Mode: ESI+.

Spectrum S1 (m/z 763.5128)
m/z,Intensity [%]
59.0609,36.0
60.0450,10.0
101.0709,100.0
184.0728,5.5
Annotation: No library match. No confident formula. Fragments with one fitting formula: 101.0709 C4H9N2O+, 60.0450 C2H6NO+, 59.0609 C2H7N2+. RT 21.9 min.

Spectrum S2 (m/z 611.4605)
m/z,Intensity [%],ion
60.0449,13.8,C2H6NO+
69.0702,4.8,C5H9+
70.0655,5.2,C4H8N+
81.0697,3.4,
83.0857,7.9,C6H11+
84.0810,10.4,C5H10N+
88.0395,7.6,C3H6NO2+
97.1013,7.2,C7H13+
106.0498,44.8,C3H8NO3+
109.1008,4.0,C8H13+
111.1166,3.8,
115.0862,10.9,C5H11N2O+
116.0705,5.1,C5H10NO2+
121.1009,6.4,C9H13+
129.1018,48.8,C6H13N2O+
135.1163,4.4,C10H15+
145.0602,90.5,C5H9N2O3+
147.1124,6.5,C6H15N2O2+
163.0706,7.4,C5H11N2O4+
205.1940,3.9,
209.1888,7.2,C14H25O+
223.2047,100.0,C15H27O+
237.2203,8.3,C16H29O+
238.2150,6.7,
252.2310,44.3,C16H30NO+
266.2467,4.6,C17H32NO+
280.2259,33.9,C17H30NO2+
298.2359,8.1,
367.2574,27.9,C20H35N2O4+
385.2683,15.7,C20H37N2O5+
401.3510,6.3,C26H45N2O+
406.3305,6.5,C25H44NO3+
419.3613,11.8,C26H47N2O2+ loss of C8H16O5
437.3719,22.5,C26H49N2O3+ loss of C8H14O4
439.3780,3.7,
455.3826,7.8,C26H51N2O4+ loss of C8H12O3
Annotation: [M+H]+ of C34H62N2O7; a weak lead is CCCCC=CCCCCCCCC(=O)OC(CCCCCCC)CCCCCCC(=O)NCC(=O)NC(CO)C(=O)O or something close to it. Class: Carboxylic acids and derivatives. RT 22.0 min.
Ranked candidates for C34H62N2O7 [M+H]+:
CCCCC=CCCCCCCCC(=O)OC(CCCCCCC)CCCCCCC(=O)NCC(=O)NC(CO)C(=O)O, p=0.36
other, p=0.64

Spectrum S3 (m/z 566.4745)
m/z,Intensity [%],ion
55.0547,2.9,
57.0704,9.5,C4H9+
67.0546,8.4,C5H7+
69.0701,13.6,C5H9+
71.0859,4.8,C5H11+
76.0396,100.0,C2H6NO2+
81.0701,23.5,C6H9+
83.0859,19.5,C6H11+
93.0698,2.9,
95.0854,17.9,C7H11+
97.1013,13.9,C7H13+
107.0853,4.2,C8H11+
109.1011,18.7,C8H13+
111.1168,4.1,C8H15+
121.1013,15.0,C9H13+
123.1164,10.0,
133.1004,3.0,
135.1165,12.5,C10H15+
137.1319,3.9,
145.0597,9.5,
149.1318,10.6,C11H17+
163.1482,2.7,
175.1475,4.1,C13H19+
184.0726,3.4,
219.2101,11.3,C16H27+
227.0807,2.4,
231.2095,2.7,
237.2204,12.1,C16H29O+
249.2212,4.8,C17H29O+
278.2465,3.1,
283.2792,2.6,
310.3082,2.5,
311.3134,3.3,
312.2547,16.1,
324.2545,3.4,
425.3248,8.8,C25H45O5+ loss of C9H19N
Annotation: [M+H]+ of C34H63NO5; a weak lead is CCCCCC=CCCCCCCCC(=O)OC(CCCCCCCC)CCCCCCCC(=O)NCC(=O)O or something close to it. RT 21.9 min.
Ranked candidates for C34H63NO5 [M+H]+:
CC(C)CCCCCCCC=CCCC(=O)OC(CCCCCCCCCCCC(C)C)CC(=O)NCC(=O)O, p=0.21
CCCCCC=CCCCCCCCC(=O)OC(CCCCCCCC)CCCCCCCC(=O)NCC(=O)O, p=0.07
2-[8-[(Z)-hexadec-9-enoyl]oxyhexadecanoylamino]acetic acid, CCCCCCC=CCCCCCCCC(=O)OC(CCCCCCCC)CCCCCCC(=O)NCC(=O)O, p=0.03
other, p=0.69

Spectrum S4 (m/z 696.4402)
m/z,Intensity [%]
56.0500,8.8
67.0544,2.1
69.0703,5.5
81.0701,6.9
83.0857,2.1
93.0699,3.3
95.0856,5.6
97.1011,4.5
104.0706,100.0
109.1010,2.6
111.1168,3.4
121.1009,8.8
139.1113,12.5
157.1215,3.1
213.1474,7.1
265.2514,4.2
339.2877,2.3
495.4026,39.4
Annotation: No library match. Tentative formulas, best first: C34H67NO11P+, score 0.66; C36H62N3O10+, score 0.12. If C34H67NO11P+: fragments: 495.4026 C30H55O5+, 265.2514 C18H33O+, 213.1474 C12H21O3+, 139.1113 C9H15O+, 121.1009 C9H13+, 104.0706 C4H10NO2+, 97.1011 C7H13+, 95.0856 C7H11+, 81.0701 C6H9+, 69.0703 C5H9+, 56.0500 C3H6N+. RT 22.0 min.

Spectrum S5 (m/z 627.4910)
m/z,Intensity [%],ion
57.0705,3.5,
60.0449,5.0,C2H6NO+
67.9090,3.3,
70.0654,2.8,
83.0856,2.9,
84.0809,14.3,C5H10N+
89.0599,9.7,
95.0851,3.0,
97.1010,5.8,C7H13+
106.0498,21.2,C3H8NO3+
116.0705,2.8,
123.1163,3.1,
129.1018,60.0,C6H13N2O+
145.0601,39.7,C5H9N2O3+
147.1121,12.4,C6H15N2O2+
155.0810,2.9,
199.0923,2.9,
223.2039,21.1,
237.2204,22.4,C16H29O+
252.2308,10.8,
266.2463,11.7,
280.2261,4.8,C17H30NO2+
294.2402,4.4,
367.2570,3.5,
371.2516,4.5,
381.2738,4.7,C21H37N2O4+
401.3510,3.4,
406.3304,5.0,C25H44NO3+
419.3601,21.1,
437.3715,100.0,
453.3672,18.7,C26H49N2O4+ loss of C9H18O3
496.3858,4.1,
509.3922,25.1,C29H53N2O5+ loss of C6H14O2
523.4101,4.3,C30H55N2O5+ loss of C5H12O2
537.4197,4.9,
627.4933,16.6,C35H67N2O7+ (precursor)
Annotation: The ion is C35H67N2O7+. A better scan would help confirm this. RT 21.9 min.

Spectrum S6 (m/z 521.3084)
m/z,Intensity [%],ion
55.0548,4.6,C4H7+
57.0704,9.7,C4H9+
67.0546,12.2,C5H7+
67.9595,1.4,
69.0703,15.1,C5H9+
71.0495,2.3,C4H7O+
71.0860,9.2,C5H11+
79.0544,1.5,C6H7+
81.0701,29.3,C6H9+
83.0856,17.2,C6H11+
85.0650,6.8,C5H9O+
85.1014,4.6,C6H13+
93.0701,2.1,C7H9+
95.0856,26.3,C7H11+
97.1011,9.2,C7H13+
107.0855,4.5,C8H11+
109.1010,13.5,C8H13+
111.1168,5.5,C8H15+
119.0854,1.4,C9H11+
121.1009,8.6,C9H13+
123.1163,10.7,
125.1325,1.2,
135.1163,7.3,C10H15+
137.1319,2.2,C10H17+
147.1162,5.5,C11H15+
149.1317,4.7,C11H17+
165.1269,1.7,C11H17O+
179.2140,1.1,
223.2049,1.3,C15H27O+
225.2217,1.2,C15H29O+
247.2427,1.2,C18H31+
265.2522,1.9,C18H33O+
419.2513,4.2,
434.2494,2.1,
503.2689,1.3,
521.3098,100.0,C24H50NaO8S+ (precursor)
Annotation: C24H50NaO8S+; most likely C24H50O8S as [M+Na]+. No structure assigned. Another ion of the same compound would help confirm this. RT 21.9 min.

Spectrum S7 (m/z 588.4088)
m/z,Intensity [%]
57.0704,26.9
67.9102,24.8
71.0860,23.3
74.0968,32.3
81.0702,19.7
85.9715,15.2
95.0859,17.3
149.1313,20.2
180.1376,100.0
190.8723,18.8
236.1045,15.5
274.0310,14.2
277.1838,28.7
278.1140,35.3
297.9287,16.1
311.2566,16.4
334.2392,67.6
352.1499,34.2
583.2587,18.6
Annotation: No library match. No confident formula. Fragments with one fitting formula: 95.0859 C7H11+, 81.0702 C6H9+, 74.0968 C4H12N+, 71.0860 C5H11+, 57.0704 C4H9+. RT 21.9 min.

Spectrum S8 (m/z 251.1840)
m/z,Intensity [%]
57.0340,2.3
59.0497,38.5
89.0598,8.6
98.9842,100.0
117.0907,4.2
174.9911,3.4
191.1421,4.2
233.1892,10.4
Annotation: The ion is C12H27O5+. Much of the strong signal is not assigned to this ion. RT 21.8 min.

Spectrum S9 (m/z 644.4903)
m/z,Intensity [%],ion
55.0548,3.2,
57.0704,18.2,C4H9+
67.9067,3.6,
71.0858,24.1,C5H11+
87.0441,3.3,
89.0598,100.0,C4H9O2+
101.0961,12.2,C6H13O+
117.0911,2.9,
118.9478,2.4,
133.0854,36.6,C6H13O3+
145.1223,3.2,
177.1117,9.5,C8H17O4+
429.4984,2.7,
544.8131,2.7,
590.7678,3.1,
Annotation: [M+NH4]+ of C32H66O11; a weak lead is CCCCCCCCCCCCOCCOCCOCCOCCOCCOCCOCCOCCOCCOCCO or something close to it. Class: Organooxygen compounds. RT 21.8 min.
Ranked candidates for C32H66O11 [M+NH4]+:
CCCCCCCCCCCCOCCOCCOCCOCCOCCOCCOCCOCCOCCOCCO, p=0.51
other, p=0.49

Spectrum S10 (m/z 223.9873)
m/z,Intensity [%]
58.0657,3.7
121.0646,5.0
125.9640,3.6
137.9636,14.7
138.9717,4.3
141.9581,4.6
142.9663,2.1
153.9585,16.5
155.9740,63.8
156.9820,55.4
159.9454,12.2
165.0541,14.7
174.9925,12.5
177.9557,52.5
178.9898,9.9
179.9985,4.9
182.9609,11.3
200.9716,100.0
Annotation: Reads as inorganic or metal-containing ion. RT 22.0 min.

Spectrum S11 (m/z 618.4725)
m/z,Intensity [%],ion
57.0704,2.8,
69.0703,2.9,
71.0859,2.3,
81.0701,3.7,
83.0857,3.3,
95.0855,6.5,C7H11+
97.1012,3.4,
109.1010,5.5,C8H13+
111.1166,2.5,
123.1166,3.4,
124.0059,10.6,C2H6NO3S+
252.2677,5.2,C17H34N+
267.2307,36.9,C17H31O2+
284.2570,9.5,C17H34NO2+
334.2394,100.0,C17H36NO3S+
352.2500,9.4,C17H38NO4S+
376.2499,6.2,C19H38NO4S+
600.4626,21.6,C34H66NO5S+ loss of H2O
Annotation: C34H68NO6S+; most likely C34H67NO6S as [M+H]+. No structure assigned. Class: Fatty Acyls. RT 21.8 min.
Ranked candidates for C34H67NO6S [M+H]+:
CC(C)CCCCCCCCCCCC(=O)CC(=O)NC(CS(=O)(=O)O)C(O)CCCCCCCCCCCC(C)C (in silico), p=0.10
other, p=0.90

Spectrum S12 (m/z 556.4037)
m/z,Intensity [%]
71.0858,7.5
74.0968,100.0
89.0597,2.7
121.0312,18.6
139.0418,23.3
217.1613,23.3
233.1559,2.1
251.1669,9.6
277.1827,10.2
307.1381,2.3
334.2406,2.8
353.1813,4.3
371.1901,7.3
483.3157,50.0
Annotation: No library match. No confident formula. Fragments with one fitting formula: 74.0968 C4H12N+, 71.0858 C5H11+. RT 21.9 min.

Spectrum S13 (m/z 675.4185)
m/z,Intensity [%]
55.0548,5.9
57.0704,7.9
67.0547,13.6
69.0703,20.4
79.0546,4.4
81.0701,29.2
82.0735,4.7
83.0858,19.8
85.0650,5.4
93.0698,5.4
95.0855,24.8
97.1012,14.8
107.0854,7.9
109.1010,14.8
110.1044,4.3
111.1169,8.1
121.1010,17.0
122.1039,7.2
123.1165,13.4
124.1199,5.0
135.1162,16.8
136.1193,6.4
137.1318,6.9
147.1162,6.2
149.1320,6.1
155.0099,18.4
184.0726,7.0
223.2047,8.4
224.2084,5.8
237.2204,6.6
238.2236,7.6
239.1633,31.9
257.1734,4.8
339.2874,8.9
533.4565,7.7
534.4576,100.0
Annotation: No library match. Tentative formulas, best first: C35H64O10P+, score 0.26. Fragments with one fitting formula: 149.1320 C11H17+, 147.1162 C11H15+, 137.1318 C10H17+, 135.1162 C10H15+, 121.1010 C9H13+, 111.1169 C8H15+, 109.1010 C8H13+, 107.0854 C8H11+, 97.1012 C7H13+, 95.0855 C7H11+, 93.0698 C7H9+, 85.0650 C5H9O+, 83.0858 C6H11+, 81.0701 C6H9+, 69.0703 C5H9+, 67.0547 C5H7+, 57.0704 C4H9+, 55.0548 C4H7+. RT 21.8 min.

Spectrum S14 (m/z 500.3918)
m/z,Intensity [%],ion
57.0703,5.1,C4H9+
67.0546,16.6,C5H7+
69.0703,3.9,
69.8851,3.3,
81.0703,6.8,C6H9+
83.0860,5.1,C6H11+
95.0860,6.3,C7H11+
97.1010,5.3,C7H13+
109.1010,45.8,C8H13+
123.1164,3.8,
135.1164,3.7,
137.0954,4.7,C9H13O+
145.0603,13.3,
148.0656,3.8,
155.1064,22.0,C9H15O2+
173.1165,34.0,C9H17O3+
219.2112,6.0,C16H27+
229.1424,70.0,C12H21O4+
233.2458,3.7,
235.2057,4.3,C16H27O+
236.2097,4.1,
237.2211,4.1,C16H29O+
265.2349,5.0,
302.8088,3.3,
310.0023,3.4,
311.2562,100.0,
380.2590,4.0,
465.3556,45.2,C28H49O5+ loss of H2O + NH3
Annotation: The ion is C28H54NO6+. Class: Glycerolipids. RT 21.9 min.

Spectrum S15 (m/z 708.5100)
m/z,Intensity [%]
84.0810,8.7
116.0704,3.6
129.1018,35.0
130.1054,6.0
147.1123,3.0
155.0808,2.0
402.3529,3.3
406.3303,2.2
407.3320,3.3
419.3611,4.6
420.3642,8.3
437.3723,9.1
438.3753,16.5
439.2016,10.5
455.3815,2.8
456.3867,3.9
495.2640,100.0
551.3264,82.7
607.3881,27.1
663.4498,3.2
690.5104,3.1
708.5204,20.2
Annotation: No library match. No confident formula. Fragments with one fitting formula: 129.1018 C6H13N2O+, 84.0810 C5H10N+. RT 21.8 min.

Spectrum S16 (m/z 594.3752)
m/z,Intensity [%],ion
57.0705,8.8,C4H9+
67.0547,12.0,C5H7+
69.0702,5.7,C5H9+
71.0860,8.3,C5H11+
81.0701,11.0,C6H9+
83.0855,6.6,C6H11+
85.1013,6.3,C6H13+
95.0856,16.0,C7H11+
97.1010,4.9,C7H13+
109.1011,48.9,C8H13+
111.1160,2.9,
119.0852,2.6,
123.1164,5.5,
124.0057,5.5,
126.0014,5.0,
145.0602,48.8,
146.0634,7.8,
155.1063,9.1,C9H15O2+
173.1165,19.5,C9H17O3+
180.1373,5.6,C11H18NO+
184.0726,64.0,C5H15NO4P+
198.1484,5.9,C11H20NO2+
225.2198,9.9,
229.1414,5.5,
278.1143,2.2,
299.2567,6.0,C18H35O3+
334.2406,7.0,
335.2419,12.4,C17H35O6+
336.2391,18.8,C16H34NO6+
352.1516,2.3,
354.2469,10.7,
367.2568,4.9,
368.2599,7.8,
386.2710,2.5,
453.3558,100.0,C27H49O5+ loss of C2H8NO4P
558.4417,2.6,
Annotation: Best ion formula, uncertain: C29H57NO9P+. RT 22.0 min.

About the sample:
Species: Roseibacterium elongatum
Instrument: Q Exactive Plus
Preparation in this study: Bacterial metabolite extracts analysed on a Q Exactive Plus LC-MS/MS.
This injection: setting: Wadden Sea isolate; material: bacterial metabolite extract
Project: microbeMASST submission MPI Bremen
Tags: Bacteria, Metabolite extract
Repository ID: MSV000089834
